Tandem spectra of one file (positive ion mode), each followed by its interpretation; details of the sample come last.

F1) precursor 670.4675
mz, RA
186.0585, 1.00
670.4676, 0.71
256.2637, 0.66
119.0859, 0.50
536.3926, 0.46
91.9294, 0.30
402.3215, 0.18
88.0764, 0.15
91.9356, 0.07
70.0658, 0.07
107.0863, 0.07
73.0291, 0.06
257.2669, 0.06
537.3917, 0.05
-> Small ions: 107.0863 C8H11+, 88.0764 C4H10NO+, 73.0291 C3H5O2+, 70.0658 C4H8N+. Observed at 3.8 min.

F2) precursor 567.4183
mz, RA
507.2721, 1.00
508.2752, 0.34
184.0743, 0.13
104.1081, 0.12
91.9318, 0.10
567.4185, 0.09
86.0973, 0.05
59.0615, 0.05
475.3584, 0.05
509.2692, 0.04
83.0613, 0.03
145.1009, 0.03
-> Small ions: 104.1081 C5H14NO+, 86.0973 C5H12N+. Observed at 3.8 min.

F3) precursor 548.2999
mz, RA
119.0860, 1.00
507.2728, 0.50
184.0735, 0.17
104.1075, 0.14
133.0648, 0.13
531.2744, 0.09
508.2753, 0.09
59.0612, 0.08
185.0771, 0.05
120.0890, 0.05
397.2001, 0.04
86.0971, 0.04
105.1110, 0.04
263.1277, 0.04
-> Tentative formulas, best first: C23H40F2N7O6+ (97% of fragment height); C25H46N3O8S+ (95% of fragment height); C28H42N3O8+ (91% of fragment height). Small ions: 119.0860 C9H11+, 104.1075 C5H14NO+, 59.0612 C2H7N2+. Observed at 3.8 min.

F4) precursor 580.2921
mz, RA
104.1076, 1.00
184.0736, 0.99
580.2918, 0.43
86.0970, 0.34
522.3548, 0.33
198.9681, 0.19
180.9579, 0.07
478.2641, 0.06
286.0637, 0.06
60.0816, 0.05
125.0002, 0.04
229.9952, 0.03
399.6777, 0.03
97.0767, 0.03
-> Small ions: 104.1076 C5H14NO+, 86.0970 C5H12N+. Commonly read as 104.1076 (choline), though other structures fit. Observed at 3.8 min.

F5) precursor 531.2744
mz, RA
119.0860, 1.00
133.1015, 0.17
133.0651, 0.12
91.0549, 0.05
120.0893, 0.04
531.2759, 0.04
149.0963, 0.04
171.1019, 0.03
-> Small ions: 119.0860 C9H11+, 91.0549 C7H7+. Observed at 3.8 min.

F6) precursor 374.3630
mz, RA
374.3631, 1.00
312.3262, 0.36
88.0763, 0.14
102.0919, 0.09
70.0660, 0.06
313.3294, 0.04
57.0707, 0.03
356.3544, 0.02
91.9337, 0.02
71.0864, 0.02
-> Tentatively 2-[hexadecyl-[2-(2-hydroxyethoxy)ethyl]amino]ethanol, CCCCCCCCCCCCCCCCN(CCO)CCOCCO or a related isomer (C22H47NO3, [M+H]+). Confidence 0.62. Observed at 3.8 min.
Ranked candidates for C22H47NO3 [M+H]+: 2-[hexadecyl-[2-(2-hydroxyethoxy)ethyl]amino]ethanol, CCCCCCCCCCCCCCCCN(CCO)CCOCCO, p=0.62; not listed, p=0.38

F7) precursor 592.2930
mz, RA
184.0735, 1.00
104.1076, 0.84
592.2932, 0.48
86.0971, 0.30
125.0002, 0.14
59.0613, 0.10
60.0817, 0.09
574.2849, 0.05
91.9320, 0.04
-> Tentative formulas, best first: C35H38N5O4+ (91% of fragment height). Small ions: 104.1076 C5H14NO+, 86.0971 C5H12N+, 60.0817 C3H10N+, 59.0613 C2H7N2+. Commonly read as 104.1076 (choline), though other structures fit. Observed at 3.9 min.

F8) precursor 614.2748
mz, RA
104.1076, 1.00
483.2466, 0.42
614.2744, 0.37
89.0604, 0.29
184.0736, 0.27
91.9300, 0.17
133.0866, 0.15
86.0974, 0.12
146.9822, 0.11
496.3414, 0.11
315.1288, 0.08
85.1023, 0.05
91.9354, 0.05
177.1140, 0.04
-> Small ions: 104.1076 C5H14NO+, 89.0604 C4H9O2+, 86.0974 C5H12N+, 85.1023 C6H13+. Commonly read as 104.1076 (choline), 89.0604 (polyethylene glycol unit), though other structures fit. Observed at 3.9 min.

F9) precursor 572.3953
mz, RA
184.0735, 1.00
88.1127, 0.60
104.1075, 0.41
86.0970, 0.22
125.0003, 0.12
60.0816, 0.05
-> Small ions: 104.1075 C5H14NO+, 88.1127 C5H14N+, 86.0970 C5H12N+, 60.0816 C3H10N+. Commonly read as 104.1075 (choline), though other structures fit. Observed at 3.9 min.

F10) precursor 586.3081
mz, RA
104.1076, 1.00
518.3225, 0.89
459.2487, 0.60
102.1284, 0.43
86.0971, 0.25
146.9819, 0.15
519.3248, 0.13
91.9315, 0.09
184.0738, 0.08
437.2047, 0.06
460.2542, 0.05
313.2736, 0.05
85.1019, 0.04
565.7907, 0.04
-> Tentative formulas, best first: C25H48NO14+ (82% of fragment height). Small ions: 104.1076 C5H14NO+, 102.1284 C6H16N+, 86.0971 C5H12N+. Commonly read as 104.1076 (choline), though other structures fit. Observed at 3.9 min.

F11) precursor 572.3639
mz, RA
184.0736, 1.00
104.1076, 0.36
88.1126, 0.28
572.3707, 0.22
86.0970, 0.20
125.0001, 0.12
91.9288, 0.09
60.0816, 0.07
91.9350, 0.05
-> Small ions: 104.1076 C5H14NO+, 88.1126 C5H14N+, 86.0970 C5H12N+, 60.0816 C3H10N+. Commonly read as 104.1076 (choline), though other structures fit. Observed at 3.9 min.

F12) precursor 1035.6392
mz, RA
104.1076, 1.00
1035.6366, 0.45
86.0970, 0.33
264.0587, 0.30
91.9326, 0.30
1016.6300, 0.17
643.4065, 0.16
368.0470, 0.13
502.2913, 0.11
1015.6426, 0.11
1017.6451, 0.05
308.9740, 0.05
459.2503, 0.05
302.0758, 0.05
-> Neutral losses: HF to 1015.6426. Small ions: 104.1076 C5H14NO+, 86.0970 C5H12N+. Commonly read as 104.1076 (choline), 86.0970 (leucine or isoleucine immonium), though other structures fit. Observed at 3.9 min.

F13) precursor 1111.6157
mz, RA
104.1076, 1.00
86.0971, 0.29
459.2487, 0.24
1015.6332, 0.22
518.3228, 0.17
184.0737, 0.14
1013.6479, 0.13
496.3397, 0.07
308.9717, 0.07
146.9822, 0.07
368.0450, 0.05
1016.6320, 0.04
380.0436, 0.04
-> Neutral losses: H3PO4 to 1013.6479. Small ions: 104.1076 C5H14NO+, 86.0971 C5H12N+. Commonly read as 104.1076 (choline), though other structures fit. Observed at 3.9 min.

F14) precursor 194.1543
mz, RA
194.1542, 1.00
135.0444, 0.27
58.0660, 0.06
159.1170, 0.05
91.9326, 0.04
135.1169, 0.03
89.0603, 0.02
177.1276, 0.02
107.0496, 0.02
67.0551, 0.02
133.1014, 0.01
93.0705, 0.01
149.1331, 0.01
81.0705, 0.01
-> Likely formula C12H19NO ([M+H]+, ion C12H20NO+). Observed at 3.9 min.

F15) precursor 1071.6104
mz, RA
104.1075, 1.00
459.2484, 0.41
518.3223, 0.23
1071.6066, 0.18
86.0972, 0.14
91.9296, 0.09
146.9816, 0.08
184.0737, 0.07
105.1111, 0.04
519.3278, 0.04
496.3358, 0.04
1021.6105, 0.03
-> Small ions: 104.1075 C5H14NO+, 86.0972 C5H12N+. Commonly read as 104.1075 (choline), though other structures fit. Observed at 3.9 min.

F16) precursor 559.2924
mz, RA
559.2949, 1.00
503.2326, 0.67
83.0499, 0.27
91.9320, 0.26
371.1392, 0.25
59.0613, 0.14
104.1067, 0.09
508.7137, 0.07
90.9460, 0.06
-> Neutral losses: C4H8 to 503.2326. Small ions: 104.1067 C5H14NO+, 59.0613 C2H7N2+. Observed at 3.9 min.

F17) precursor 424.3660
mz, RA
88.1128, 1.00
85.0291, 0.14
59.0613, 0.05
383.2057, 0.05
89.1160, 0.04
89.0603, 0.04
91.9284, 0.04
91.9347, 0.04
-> Best ion formula, uncertain: C22H50NO6+. Likely class: Organooxygen compounds. A better scan would help confirm this. Confidence 0.82. Observed at 3.9 min.

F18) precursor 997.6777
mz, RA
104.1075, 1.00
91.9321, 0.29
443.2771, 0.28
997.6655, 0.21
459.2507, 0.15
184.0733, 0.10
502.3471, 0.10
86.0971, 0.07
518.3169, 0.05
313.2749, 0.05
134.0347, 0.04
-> Small ions: 104.1075 C5H14NO+, 86.0971 C5H12N+. Commonly read as 104.1075 (choline), though other structures fit. Observed at 3.9 min.

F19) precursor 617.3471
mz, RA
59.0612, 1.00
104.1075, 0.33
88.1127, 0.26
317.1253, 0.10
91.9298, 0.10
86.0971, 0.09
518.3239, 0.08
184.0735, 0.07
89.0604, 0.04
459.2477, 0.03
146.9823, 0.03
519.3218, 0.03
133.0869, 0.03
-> Small ions: 104.1075 C5H14NO+, 88.1127 C5H14N+, 86.0971 C5H12N+, 59.0612 C2H7N2+. Commonly read as 104.1075 (choline), though other structures fit. Observed at 3.9 min.

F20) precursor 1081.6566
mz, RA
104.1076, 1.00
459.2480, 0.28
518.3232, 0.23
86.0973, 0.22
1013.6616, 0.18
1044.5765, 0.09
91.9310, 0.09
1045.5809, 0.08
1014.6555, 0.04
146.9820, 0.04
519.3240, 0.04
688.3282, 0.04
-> Best ion formula, uncertain: C52H104KN2O14P2+. Another ion of the same compound would help confirm this. Confidence 0.89. Observed at 4.0 min.

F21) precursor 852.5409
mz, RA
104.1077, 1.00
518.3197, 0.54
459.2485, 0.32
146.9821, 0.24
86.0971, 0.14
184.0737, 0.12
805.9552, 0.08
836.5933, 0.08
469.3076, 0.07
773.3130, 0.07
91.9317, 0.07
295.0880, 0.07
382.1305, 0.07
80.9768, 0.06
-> Small ions: 104.1077 C5H14NO+, 86.0971 C5H12N+. Commonly read as 104.1077 (choline), though other structures fit. Observed at 4.0 min.

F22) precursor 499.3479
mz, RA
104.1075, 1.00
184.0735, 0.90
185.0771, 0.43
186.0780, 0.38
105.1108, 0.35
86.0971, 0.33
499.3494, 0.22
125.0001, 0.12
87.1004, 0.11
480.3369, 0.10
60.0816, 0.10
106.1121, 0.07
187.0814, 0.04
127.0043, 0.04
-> Small ions: 104.1075 C5H14NO+, 86.0971 C5H12N+, 60.0816 C3H10N+. Commonly read as 104.1075 (choline), though other structures fit. Observed at 4.0 min.

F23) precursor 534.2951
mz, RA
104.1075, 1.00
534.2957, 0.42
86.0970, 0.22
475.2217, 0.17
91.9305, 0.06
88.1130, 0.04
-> Likely the lipid LPC 16:0 (C24H50NO7P, [M+K]+). Confidence 0.83. Observed at 4.0 min.

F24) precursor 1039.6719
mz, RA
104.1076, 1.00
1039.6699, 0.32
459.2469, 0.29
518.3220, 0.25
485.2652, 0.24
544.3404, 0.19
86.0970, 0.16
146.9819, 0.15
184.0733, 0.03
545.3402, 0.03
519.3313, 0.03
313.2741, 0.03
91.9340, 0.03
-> Small ions: 104.1076 C5H14NO+, 86.0970 C5H12N+. Commonly read as 104.1076 (choline), though other structures fit. Observed at 4.0 min.

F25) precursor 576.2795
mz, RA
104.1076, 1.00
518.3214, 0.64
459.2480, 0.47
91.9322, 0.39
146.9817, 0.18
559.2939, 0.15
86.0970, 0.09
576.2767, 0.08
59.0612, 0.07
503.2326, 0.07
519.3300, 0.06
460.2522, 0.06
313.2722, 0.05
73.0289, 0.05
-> Small ions: 104.1076 C5H14NO+, 86.0970 C5H12N+, 73.0289 C3H5O2+, 59.0612 C2H7N2+. Commonly read as 104.1076 (choline), though other structures fit. Observed at 4.0 min.

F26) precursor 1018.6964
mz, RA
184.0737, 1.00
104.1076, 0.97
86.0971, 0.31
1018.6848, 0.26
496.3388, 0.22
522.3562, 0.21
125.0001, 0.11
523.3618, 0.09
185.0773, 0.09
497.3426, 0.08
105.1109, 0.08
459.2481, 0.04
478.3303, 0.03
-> Small ions: 104.1076 C5H14NO+, 86.0971 C5H12N+. Commonly read as 104.1076 (choline), though other structures fit. Observed at 4.0 min.

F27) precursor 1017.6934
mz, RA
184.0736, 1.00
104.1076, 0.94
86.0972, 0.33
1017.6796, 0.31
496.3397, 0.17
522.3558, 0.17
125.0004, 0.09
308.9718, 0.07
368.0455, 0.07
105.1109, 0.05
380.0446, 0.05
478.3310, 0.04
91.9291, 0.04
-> Small ions: 104.1076 C5H14NO+, 86.0972 C5H12N+. Commonly read as 104.1076 (choline), though other structures fit. Observed at 4.0 min.

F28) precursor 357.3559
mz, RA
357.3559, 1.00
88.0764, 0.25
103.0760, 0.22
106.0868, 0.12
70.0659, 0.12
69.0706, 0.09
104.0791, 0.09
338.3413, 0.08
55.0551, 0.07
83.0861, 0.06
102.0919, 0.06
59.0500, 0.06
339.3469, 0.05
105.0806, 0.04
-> Tentative formulas, best first: C20H45N4O+ (87% of fragment height). Neutral losses: H2O to 339.3469. Small ions: 106.0868 C4H12NO2+, 88.0764 C4H10NO+, 83.0861 C6H11+, 70.0659 C4H8N+, 69.0706 C5H9+, 59.0500 C3H7O+, 55.0551 C4H7+. Commonly read as 70.0659 (proline immonium), though other structures fit. Observed at 4.0 min.

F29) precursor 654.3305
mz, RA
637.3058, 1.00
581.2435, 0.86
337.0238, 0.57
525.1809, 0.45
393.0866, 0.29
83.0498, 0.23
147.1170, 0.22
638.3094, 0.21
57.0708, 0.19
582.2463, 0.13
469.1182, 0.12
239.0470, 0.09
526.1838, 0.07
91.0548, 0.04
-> Tentatively CC(C)(C)c1ccc(OP2(=O)OCC3(CO2)COP(=O)(Oc2ccc(C(C)(C)C)cc2C(C)(C)C)OC3)c(C(C)(C)C)c1 (C33H50O8P2, [M+NH4]+). Likely class: Organic phosphoric acids and derivatives. Confidence 0.64. Observed at 4.1 min.
Ranked candidates for C33H50O8P2 [M+NH4]+: CC(C)(C)c1ccc(OP2(=O)OCC3(CO2)COP(=O)(Oc2ccc(C(C)(C)C)cc2C(C)(C)C)OC3)c(C(C)(C)C)c1, p=0.64; not listed, p=0.36

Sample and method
Species: Homo sapiens
MS platform: Q-Exactive
Preparation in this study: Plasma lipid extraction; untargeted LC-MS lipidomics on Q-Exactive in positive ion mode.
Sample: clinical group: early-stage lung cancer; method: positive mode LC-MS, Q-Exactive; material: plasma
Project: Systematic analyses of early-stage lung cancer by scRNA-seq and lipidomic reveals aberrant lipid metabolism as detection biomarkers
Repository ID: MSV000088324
